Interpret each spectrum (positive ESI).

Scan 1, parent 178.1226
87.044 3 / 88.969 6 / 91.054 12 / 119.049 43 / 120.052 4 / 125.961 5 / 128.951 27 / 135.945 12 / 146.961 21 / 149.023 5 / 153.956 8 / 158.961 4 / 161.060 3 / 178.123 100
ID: Composition C11H16NO+; not identified further. This scan alone may not settle the call. Observed at 7.4 min.

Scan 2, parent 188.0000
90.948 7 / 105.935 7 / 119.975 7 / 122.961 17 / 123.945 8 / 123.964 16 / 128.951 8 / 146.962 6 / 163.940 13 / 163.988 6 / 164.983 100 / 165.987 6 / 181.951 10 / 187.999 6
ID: Reads as inorganic or metal-containing ion. Observed at 7.4 min.

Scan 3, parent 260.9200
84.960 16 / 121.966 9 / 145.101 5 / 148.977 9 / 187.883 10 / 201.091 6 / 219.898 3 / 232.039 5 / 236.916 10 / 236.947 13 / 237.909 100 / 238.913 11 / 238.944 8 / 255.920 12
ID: Reads as inorganic or metal-containing ion. Observed at 7.4 min.

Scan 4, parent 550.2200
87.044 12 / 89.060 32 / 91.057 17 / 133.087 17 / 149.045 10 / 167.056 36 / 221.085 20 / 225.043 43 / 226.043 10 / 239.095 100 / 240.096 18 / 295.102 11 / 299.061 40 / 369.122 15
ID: Reads as siloxane background ion. This scan alone may not settle the call. Observed at 7.4 min.

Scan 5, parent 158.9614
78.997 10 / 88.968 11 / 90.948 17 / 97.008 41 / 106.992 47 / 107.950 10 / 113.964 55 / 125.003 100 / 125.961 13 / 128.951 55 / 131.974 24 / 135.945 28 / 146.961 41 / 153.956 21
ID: Reads as inorganic or metal-containing ion. Observed at 7.4 min.

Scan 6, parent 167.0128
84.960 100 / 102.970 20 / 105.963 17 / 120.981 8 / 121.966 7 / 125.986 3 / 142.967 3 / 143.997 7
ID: Reads as inorganic or metal-containing ion. Observed at 7.4 min.

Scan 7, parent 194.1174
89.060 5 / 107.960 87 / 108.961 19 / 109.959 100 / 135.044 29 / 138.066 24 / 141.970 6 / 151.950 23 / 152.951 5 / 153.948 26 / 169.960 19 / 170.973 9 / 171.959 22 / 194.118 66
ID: Composition C11H16NO2+; not identified further. Some main peaks are unassigned, so the spectrum may be mixed. Observed at 7.4 min.

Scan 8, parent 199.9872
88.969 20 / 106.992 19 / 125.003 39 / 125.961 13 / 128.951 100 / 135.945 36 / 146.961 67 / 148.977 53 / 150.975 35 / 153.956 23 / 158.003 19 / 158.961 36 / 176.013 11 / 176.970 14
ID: Reads as inorganic or metal-containing ion. Observed at 7.4 min.

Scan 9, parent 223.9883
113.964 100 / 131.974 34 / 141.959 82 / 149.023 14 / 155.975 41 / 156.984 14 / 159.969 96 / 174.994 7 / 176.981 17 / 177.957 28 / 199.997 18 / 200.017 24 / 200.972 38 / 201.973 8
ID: Reads as inorganic or metal-containing ion. Observed at 7.4 min.

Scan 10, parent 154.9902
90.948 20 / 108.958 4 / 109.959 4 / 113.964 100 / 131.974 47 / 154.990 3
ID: Reads as inorganic or metal-containing ion. Observed at 7.4 min.

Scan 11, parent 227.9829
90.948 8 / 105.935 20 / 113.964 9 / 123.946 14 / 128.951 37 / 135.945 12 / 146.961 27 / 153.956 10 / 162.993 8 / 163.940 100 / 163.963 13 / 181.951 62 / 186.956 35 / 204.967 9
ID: Reads as inorganic or metal-containing ion. Observed at 7.4 min.

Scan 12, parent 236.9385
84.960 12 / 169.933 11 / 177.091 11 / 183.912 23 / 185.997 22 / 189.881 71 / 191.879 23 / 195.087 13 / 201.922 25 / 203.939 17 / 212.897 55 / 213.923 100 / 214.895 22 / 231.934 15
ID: Reads as inorganic or metal-containing ion. Observed at 7.4 min.

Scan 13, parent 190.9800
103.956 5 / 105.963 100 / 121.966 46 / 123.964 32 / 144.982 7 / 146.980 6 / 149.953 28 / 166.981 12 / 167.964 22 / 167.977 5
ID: Reads as inorganic or metal-containing ion. Observed at 7.4 min.

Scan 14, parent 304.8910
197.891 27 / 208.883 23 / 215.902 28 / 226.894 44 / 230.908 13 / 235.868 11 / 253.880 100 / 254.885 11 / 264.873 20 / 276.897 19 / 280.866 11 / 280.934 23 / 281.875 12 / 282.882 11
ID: Reads as inorganic or metal-containing ion. Observed at 7.4 min.

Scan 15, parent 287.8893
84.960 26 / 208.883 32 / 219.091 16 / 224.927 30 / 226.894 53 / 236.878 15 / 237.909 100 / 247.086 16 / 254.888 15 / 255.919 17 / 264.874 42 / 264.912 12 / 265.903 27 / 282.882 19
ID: Reads as inorganic or metal-containing ion. Observed at 7.4 min.

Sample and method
Instrument: Q Exactive
Run type: blank
Title: ONR RatStudy
Keywords: Sleep Deprivation
Accession: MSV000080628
